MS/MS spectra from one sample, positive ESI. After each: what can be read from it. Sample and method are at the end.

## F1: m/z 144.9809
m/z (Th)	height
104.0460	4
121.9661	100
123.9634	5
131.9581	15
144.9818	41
Reads as inorganic or metal-containing ion. RT 571 s.

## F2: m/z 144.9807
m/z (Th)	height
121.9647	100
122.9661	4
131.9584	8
Reads as inorganic or metal-containing ion. RT 570 s.

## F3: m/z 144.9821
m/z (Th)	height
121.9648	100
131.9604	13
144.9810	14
Reads as inorganic or metal-containing ion. RT 579 s.

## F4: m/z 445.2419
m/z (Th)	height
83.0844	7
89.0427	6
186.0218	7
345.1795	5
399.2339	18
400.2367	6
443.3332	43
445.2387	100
Losses from the precursor: CH2O2 to 399.2339. Fragments with one fitting formula: 83.0844 C6H11+. RT 568 s.

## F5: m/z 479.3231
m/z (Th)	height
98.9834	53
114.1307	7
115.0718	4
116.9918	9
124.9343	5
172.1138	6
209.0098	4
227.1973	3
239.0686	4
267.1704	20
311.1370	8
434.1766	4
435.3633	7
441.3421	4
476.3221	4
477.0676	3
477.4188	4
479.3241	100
Tentative composition C28H44N2NaO3+. Another ion of the same compound would help confirm this. RT 579 s.
Peaks: 311.1370 C16H20N2NaO3+; 479.3241 C28H44N2NaO3+ precursor

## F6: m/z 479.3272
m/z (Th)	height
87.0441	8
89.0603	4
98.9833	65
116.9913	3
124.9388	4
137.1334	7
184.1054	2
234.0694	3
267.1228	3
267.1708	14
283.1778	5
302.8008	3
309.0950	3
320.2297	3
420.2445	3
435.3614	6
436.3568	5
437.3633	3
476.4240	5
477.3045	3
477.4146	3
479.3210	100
Fragments with one fitting formula: 89.0603 C4H9O2+, 87.0441 C4H7O2+. RT 580 s.

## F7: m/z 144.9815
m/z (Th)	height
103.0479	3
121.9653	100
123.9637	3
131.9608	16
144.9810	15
Reads as inorganic or metal-containing ion. RT 573 s.

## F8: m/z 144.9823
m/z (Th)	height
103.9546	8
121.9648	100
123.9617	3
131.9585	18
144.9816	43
Reads as inorganic or metal-containing ion. RT 580 s.

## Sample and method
Sample origin: Homo sapiens
Acquired on: maXis
Study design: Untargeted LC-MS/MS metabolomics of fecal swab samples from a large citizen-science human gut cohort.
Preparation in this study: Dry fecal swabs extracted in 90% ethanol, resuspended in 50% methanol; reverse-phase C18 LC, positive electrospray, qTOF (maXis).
Clinical group: healthy
Extract: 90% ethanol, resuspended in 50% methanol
Material: feces
Data set: AmericanGut3K dataset
